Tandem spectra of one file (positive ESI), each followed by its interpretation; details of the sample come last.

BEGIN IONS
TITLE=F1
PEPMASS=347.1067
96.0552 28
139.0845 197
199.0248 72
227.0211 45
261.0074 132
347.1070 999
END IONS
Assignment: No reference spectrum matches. Ranked ion formulas (unconfirmed): C11H20N2NaO9+ (score 0.24, explains 100%). It comes off at 4.5 min.

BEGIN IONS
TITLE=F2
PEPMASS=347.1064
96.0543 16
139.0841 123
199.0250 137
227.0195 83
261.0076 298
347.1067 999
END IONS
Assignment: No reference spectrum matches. Ranked ion formulas (unconfirmed): C11H20N2NaO9+ (score 0.24, explains 100%). It comes off at 4.7 min.

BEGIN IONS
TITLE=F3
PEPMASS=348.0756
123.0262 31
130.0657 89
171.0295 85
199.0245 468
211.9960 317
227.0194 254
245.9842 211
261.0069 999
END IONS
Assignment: Tentative composition C14H22NO3S3+. This scan alone may not settle the call. Confidence 0.85. It comes off at 5.0 min.

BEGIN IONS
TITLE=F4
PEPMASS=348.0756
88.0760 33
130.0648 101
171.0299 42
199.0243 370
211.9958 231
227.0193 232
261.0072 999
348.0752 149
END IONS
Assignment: Ion C14H22NO3S3+, likely [M+H]+ of C14H21NO3S3; structure open. This scan alone may not settle the call. Confidence 0.81. It comes off at 5.0 min.
Candidates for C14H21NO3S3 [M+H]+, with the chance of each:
CSc1c(O)c(SC)c(SC)c(O)c1CN1CCOCC1 (in silico) 13%
something else 87%

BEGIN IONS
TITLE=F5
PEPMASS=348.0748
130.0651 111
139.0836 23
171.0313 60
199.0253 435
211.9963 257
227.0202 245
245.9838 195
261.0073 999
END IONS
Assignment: Ion C14H22NO3S3+, likely [M+H]+ of C14H21NO3S3; structure open. This scan alone may not settle the call. Confidence 0.79. It comes off at 5.0 min.
Candidates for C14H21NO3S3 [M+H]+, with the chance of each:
CSc1c(O)c(SC)c(SC)c(O)c1CN1CCOCC1 (in silico) 11%
something else 89%

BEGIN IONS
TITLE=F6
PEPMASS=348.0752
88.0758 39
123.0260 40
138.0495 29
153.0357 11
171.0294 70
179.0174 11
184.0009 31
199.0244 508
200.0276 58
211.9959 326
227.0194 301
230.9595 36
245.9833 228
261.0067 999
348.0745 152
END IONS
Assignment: Main product ions: 261.0067 C10H13O2S3+, 227.0194 C10H11O2S2+, 199.0244 C9H11OS2+, 171.0294 C8H11S2+. Tentative composition C14H22NO3S3+. Confidence 0.87. It comes off at 5.1 min.

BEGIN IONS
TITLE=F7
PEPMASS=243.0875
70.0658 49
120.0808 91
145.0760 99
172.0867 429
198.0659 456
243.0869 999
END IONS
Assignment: Tentatively lumichrome, Cc1cc2nc3[nH]c(=O)[nH]c(=O)c3nc2cc1C (C12H10N4O2, [M+H]+). Class: Pteridines and derivatives. Confidence 0.58. It comes off at 5.4 min.
Candidates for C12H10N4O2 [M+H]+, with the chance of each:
lumichrome, Cc1cc2nc3[nH]c(=O)[nH]c(=O)c3nc2cc1C 58%
8,9-dimethyl-1H-pyrimido[5,4-c]cinnoline-2,4-dione, Cc1cc2nnc3c(=O)[nH]c(=O)[nH]c3c2cc1C 5%
6,9-dimethyl-1H-benzo[g]pteridine-2,4-dione, Cc1ccc(C)c2nc3c(=O)[nH]c(=O)[nH]c3nc12 3%
Cc1cc2nc3[nH]c(=O)c(=O)[nH]c3nc2cc1C 3%
something else 31%

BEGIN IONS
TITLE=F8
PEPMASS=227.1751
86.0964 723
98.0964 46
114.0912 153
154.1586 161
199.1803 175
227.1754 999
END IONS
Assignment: Fragment formulas: 199.1803 C11H23N2O+, 154.1586 C10H20N+, 114.0912 C6H12NO+, 98.0964 C6H12N+, 86.0964 C5H12N+. Tentatively Cyclo(L-leucyl-leucyl), CC(C)CC1NC(=O)C(CC(C)C)NC1=O or a related isomer (C12H22N2O2, [M+H]+). Class: Carboxylic acids and derivatives. Confidence 0.50. It comes off at 5.8 min.
Candidates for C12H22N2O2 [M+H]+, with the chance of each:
Cyclo(L-leucyl-leucyl), CC(C)CC1NC(=O)C(CC(C)C)NC1=O 50%
Cyclo-(Leu-Ile), CCC(C)C1N=C(O)C(CC(C)C)N=C1O 4%
something else 46%

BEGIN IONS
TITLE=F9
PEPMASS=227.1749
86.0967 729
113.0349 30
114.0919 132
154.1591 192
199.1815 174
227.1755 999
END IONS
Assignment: Main product ions: 199.1815 C11H23N2O+, 154.1591 C10H20N+, 86.0967 C5H12N+. Ion C12H23N2O2+, likely [M+H]+ of C12H22N2O2; structure open. Class: Carboxylic acids and derivatives. Confidence 0.89. It comes off at 5.8 min.
Candidates, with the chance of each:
Cyclo(L-leucyl-leucyl), CC(C)CC1NC(=O)C(CC(C)C)NC1=O as [M+H]+ 40%
Cyclo-(Leu-Ile), CCC(C)C1N=C(O)C(CC(C)C)N=C1O as [M+H]+ 13%
Leucylleucine, CC(C)CC(N)C(=O)NC(CC(C)C)C(=O)O as [M+H-H2O]+ 9%
3-tert-butyl-6-(2-methylpropyl)piperazine-2,5-dione, CC(C)CC1NC(=O)C(C(C)(C)C)NC1=O as [M+H]+ 7%
cyclo(L-isoleucyl-isoleucyl), CCC(C)C1NC(=O)C(C(C)CC)NC1=O as [M+H]+ 5%
something else 26%

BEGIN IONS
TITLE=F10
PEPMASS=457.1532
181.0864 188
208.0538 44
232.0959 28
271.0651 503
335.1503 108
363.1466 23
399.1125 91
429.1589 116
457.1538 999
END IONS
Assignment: Peaks explained: 429.1589 C21H25N4O4S+, 335.1503 C19H19N4O2+, 181.0864 C10H13O3+. Ion C22H25N4O5S+, likely [M+H]+ of C22H24N4O5S; structure open. Confidence 0.84. It comes off at 5.8 min.

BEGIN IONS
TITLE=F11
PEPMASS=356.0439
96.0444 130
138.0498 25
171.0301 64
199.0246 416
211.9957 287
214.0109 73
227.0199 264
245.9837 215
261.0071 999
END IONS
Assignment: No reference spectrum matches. Ranked ion formulas (unconfirmed): C14H14NO8S+ (score 0.66, explains 100%). The first would be C14H13NO8S as [M+H]+. Under C14H14NO8S+: fragment formulas: 261.0071 C9H9O7S+, 227.0199 C9H7O7+, 199.0246 C8H7O6+, 171.0301 C7H7O5+, 96.0444 C5H6NO+. It comes off at 5.9 min.

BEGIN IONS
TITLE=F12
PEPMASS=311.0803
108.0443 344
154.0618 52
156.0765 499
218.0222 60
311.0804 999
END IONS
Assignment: Likely Sulfadimethoxine, COc1cc(NS(=O)(=O)c2ccc(N)cc2)nc(OC)n1 (C12H14N4O4S, [M+H]+). Class: Benzene and substituted derivatives. Confidence 0.81. It comes off at 6.1 min.
Candidates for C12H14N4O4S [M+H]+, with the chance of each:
Sulfadimethoxine, COc1cc(NS(=O)(=O)c2ccc(N)cc2)nc(OC)n1 81%
Sulfadoxine, COc1ncnc(NS(=O)(=O)c2ccc(N)cc2)c1OC 10%
sulphamoprine, COc1cc(OC)nc(NS(=O)(=O)c2ccc(N)cc2)n1 6%
something else 3%

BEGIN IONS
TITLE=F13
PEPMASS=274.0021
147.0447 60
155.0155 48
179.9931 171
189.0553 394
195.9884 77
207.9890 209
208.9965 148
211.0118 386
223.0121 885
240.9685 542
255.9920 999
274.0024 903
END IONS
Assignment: Peaks explained: 255.9920 C10H10NOS3+, 207.9890 C9H6NOS2+. Ion C10H12NO2S3+, likely [M+H]+ of C10H11NO2S3; structure open. Confidence 0.90. It comes off at 6.4 min.

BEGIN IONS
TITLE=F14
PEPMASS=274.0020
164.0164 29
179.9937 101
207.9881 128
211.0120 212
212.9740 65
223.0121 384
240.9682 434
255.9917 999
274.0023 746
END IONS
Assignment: Ion C10H12NO2S3+, likely [M+H]+ of C10H11NO2S3; structure open. This scan alone may not settle the call. Confidence 0.86. It comes off at 6.4 min.

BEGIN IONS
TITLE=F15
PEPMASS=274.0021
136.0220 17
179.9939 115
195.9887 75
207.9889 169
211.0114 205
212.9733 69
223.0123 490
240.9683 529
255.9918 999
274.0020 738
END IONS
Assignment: Fragments: 255.9918 C10H10NOS3+, 207.9889 C9H6NOS2+, 179.9939 C8H6NS2+. Ion C10H12NO2S3+, likely [M+H]+ of C10H11NO2S3; structure open. Confidence 0.89. It comes off at 6.5 min.

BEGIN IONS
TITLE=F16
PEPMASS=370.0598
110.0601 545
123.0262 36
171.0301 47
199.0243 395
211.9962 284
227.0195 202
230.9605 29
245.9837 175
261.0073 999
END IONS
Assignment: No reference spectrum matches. Ranked ion formulas (unconfirmed): C15H16NO8S+ (score 0.58, explains 100%). It comes off at 6.5 min.

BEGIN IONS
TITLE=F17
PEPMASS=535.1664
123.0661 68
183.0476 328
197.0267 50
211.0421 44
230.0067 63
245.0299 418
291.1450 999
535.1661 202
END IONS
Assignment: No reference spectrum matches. Ranked ion formulas (unconfirmed): C26H31O10S+ (score 0.10, explains 100%). It comes off at 6.6 min.

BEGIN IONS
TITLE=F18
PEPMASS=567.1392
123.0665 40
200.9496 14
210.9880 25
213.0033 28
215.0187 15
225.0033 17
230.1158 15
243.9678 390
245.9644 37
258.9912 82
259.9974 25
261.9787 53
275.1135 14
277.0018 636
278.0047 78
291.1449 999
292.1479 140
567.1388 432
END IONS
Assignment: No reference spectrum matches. Ranked ion formulas (unconfirmed): C25H27O15+ (score 0.16, explains 96%). It comes off at 6.8 min.

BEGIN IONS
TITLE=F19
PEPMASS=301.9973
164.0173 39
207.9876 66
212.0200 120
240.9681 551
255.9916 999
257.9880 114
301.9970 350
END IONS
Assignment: Reads as metal adduct ion. Confidence 0.57. It comes off at 6.8 min.

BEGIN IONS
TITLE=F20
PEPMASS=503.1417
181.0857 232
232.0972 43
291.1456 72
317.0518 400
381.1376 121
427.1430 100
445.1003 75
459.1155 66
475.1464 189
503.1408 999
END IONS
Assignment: Ion C23H27N4O5S2+, likely [M+H]+ of C23H26N4O5S2; structure open. Confidence 0.73. It comes off at 6.8 min.

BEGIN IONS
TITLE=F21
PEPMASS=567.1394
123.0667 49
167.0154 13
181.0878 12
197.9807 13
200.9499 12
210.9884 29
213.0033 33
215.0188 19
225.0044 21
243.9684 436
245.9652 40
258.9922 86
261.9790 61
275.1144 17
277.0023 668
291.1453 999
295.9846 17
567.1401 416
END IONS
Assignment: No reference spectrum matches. Ranked ion formulas (unconfirmed): C25H27O15+ (score 0.16, explains 98%). It comes off at 6.8 min.

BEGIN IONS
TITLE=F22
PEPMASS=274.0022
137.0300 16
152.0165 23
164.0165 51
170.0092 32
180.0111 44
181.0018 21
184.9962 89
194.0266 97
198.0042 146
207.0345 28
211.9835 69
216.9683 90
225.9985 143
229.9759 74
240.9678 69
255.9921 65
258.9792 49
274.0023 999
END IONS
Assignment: Tentatively 7-hydroxy-5,8-bis(methylsulanyl)-4H-1,4-benzothiazin-3-one, CSc1cc(O)c(SC)c2c1NC(=O)CS2 (C10H11NO2S3, [M+H]+). Confidence 0.67. It comes off at 6.9 min.
Candidates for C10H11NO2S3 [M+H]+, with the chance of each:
7-hydroxy-5,8-bis(methylsulanyl)-4H-1,4-benzothiazin-3-one, CSc1cc(O)c(SC)c2c1NC(=O)CS2 67%
something else 33%

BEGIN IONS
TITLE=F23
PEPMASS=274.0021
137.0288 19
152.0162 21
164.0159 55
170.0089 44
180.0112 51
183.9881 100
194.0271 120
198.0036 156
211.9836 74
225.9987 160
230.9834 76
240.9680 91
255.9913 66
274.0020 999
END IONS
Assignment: Tentatively 7-hydroxy-5,8-bis(methylsulanyl)-4H-1,4-benzothiazin-3-one, CSc1cc(O)c(SC)c2c1NC(=O)CS2 (C10H11NO2S3, [M+H]+). Confidence 0.68. It comes off at 6.9 min.
Candidates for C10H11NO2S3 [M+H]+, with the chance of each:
7-hydroxy-5,8-bis(methylsulanyl)-4H-1,4-benzothiazin-3-one, CSc1cc(O)c(SC)c2c1NC(=O)CS2 68%
something else 32%

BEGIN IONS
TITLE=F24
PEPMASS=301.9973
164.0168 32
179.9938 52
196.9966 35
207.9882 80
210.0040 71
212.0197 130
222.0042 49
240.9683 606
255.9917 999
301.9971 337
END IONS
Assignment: Reads as metal adduct ion. Confidence 0.57. It comes off at 7.0 min.

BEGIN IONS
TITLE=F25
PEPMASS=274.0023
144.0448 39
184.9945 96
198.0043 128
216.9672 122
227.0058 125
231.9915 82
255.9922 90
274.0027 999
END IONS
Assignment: Likely 7-hydroxy-5,8-bis(methylsulanyl)-4H-1,4-benzothiazin-3-one, CSc1cc(O)c(SC)c2c1NC(=O)CS2 (C10H11NO2S3, [M+H]+). Confidence 0.78. It comes off at 7.0 min.
Candidates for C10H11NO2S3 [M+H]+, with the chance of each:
7-hydroxy-5,8-bis(methylsulanyl)-4H-1,4-benzothiazin-3-one, CSc1cc(O)c(SC)c2c1NC(=O)CS2 78%
something else 22%

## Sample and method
Sample origin: Burkholderia cenocepacia
MS platform: impact II
Preparation in this study: Cultures extracted by ethyl acetate liquid-liquid or C18 SPE; dried extracts in 80% MeOH; Kinetex C18 UHPLC, water/MeCN with formic acid, Bruker Impact II Qq-TOF, positive ESI, data-dependent MS/MS.
Sample metadata: dose: 30 uM; medium: LB; time: 24 h; strain: J2315; extract: ethyl acetate liquid-liquid
Data set: Burkholderia trimethoprim SCFM2vsLB
